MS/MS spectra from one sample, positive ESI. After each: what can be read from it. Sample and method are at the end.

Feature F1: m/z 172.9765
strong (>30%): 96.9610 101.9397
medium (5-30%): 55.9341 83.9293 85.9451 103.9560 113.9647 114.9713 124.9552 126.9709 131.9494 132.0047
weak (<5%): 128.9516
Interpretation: Likely inorganic or metal-containing ion. Confidence 0.80. Elutes at 3.3 min.

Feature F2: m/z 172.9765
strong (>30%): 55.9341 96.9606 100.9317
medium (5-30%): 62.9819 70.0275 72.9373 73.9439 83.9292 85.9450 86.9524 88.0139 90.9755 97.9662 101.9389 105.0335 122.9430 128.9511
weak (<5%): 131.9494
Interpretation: Likely inorganic or metal-containing ion. Confidence 0.80. Elutes at 3.3 min.

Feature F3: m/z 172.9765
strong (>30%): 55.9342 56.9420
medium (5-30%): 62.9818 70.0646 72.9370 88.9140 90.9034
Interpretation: Likely inorganic or metal-containing ion. Confidence 0.80. Elutes at 3.3 min.

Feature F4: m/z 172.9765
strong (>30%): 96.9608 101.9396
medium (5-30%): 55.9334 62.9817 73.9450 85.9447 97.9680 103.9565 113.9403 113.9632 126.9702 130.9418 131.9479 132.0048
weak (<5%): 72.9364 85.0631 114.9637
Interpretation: Likely inorganic or metal-containing ion. Confidence 0.80. Elutes at 3.3 min.

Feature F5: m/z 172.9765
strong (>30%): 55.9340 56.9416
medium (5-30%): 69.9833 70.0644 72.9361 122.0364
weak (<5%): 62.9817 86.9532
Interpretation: Likely inorganic or metal-containing ion. Confidence 0.80. Elutes at 3.3 min.

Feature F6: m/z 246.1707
strong (>30%): 57.0703 [C4H9+] 85.0277 [C4H5O2+] 170.0603
medium (5-30%): 42.0414 45.0456 86.0984 170.0322
Interpretation: Best ion formula, uncertain: C12H24NO4+. A better scan would help confirm this. Confidence 0.79. Elutes at 3.4 min.

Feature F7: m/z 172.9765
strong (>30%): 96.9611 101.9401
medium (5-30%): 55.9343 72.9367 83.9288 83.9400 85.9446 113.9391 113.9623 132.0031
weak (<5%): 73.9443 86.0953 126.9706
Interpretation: Likely inorganic or metal-containing ion. Confidence 0.80. Elutes at 3.4 min.

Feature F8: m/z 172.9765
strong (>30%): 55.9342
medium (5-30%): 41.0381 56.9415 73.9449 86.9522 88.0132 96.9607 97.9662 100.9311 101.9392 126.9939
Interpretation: Likely inorganic or metal-containing ion. Confidence 0.80. Elutes at 3.4 min.

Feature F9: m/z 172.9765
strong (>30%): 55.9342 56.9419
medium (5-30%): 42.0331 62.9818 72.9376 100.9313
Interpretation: Likely inorganic or metal-containing ion. Confidence 0.80. Elutes at 3.4 min.

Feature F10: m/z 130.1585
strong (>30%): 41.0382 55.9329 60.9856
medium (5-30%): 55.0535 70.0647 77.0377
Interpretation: Best ion formula, uncertain: C8H20N+. Some main peaks are unassigned, so the spectrum may be mixed. Elutes at 3.4 min.

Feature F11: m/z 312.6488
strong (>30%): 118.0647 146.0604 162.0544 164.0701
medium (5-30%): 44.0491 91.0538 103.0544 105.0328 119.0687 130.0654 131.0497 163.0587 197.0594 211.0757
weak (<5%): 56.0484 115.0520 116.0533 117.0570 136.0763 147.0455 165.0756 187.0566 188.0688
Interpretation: Small ions: 103.0544 C8H7+, 91.0538 C7H7+, 44.0491 C2H6N+. Often a marker: 91.0538 (benzyl or tropylium); isomers are possible. Elutes at 3.4 min.

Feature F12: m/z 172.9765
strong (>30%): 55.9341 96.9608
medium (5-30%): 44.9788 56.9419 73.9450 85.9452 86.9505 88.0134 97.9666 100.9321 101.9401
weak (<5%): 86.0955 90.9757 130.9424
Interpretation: Likely inorganic or metal-containing ion. Confidence 0.80. Elutes at 3.5 min.

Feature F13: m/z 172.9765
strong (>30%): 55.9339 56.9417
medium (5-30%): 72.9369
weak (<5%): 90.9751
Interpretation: Likely inorganic or metal-containing ion. Confidence 0.80. Elutes at 3.5 min.

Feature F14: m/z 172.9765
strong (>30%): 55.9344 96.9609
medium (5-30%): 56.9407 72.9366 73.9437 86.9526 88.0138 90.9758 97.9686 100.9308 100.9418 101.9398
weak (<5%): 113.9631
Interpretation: Likely inorganic or metal-containing ion. Confidence 0.80. Elutes at 3.5 min.

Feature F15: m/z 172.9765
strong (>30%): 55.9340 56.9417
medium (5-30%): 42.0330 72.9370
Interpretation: Likely inorganic or metal-containing ion. Confidence 0.80. Elutes at 3.5 min.

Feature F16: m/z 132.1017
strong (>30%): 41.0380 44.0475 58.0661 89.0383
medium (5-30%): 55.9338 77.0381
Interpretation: Composition C6H14NO2+; not identified further. Elutes at 3.6 min.

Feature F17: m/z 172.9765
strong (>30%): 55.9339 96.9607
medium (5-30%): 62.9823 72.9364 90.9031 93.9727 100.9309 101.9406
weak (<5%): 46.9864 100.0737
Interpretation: Likely inorganic or metal-containing ion. Confidence 0.80. Elutes at 3.6 min.

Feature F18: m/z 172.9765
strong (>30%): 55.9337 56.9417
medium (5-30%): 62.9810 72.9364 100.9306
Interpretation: Likely inorganic or metal-containing ion. Confidence 0.80. Elutes at 3.6 min.

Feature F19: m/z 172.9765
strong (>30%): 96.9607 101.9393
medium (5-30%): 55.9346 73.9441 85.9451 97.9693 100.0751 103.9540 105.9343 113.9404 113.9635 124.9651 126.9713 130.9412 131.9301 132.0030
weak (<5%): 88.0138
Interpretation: Likely inorganic or metal-containing ion. Confidence 0.80. Elutes at 3.6 min.

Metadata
Organism or sample type: Aspergillus section Flavi
Mass spectrometer: Agilent Quadrupole Time-of-Flight LC/MS
Extract: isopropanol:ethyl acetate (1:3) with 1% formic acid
Material: agar culture plugs
Time: 7 days
Medium: Czapek yeast agar (CYA)
Title: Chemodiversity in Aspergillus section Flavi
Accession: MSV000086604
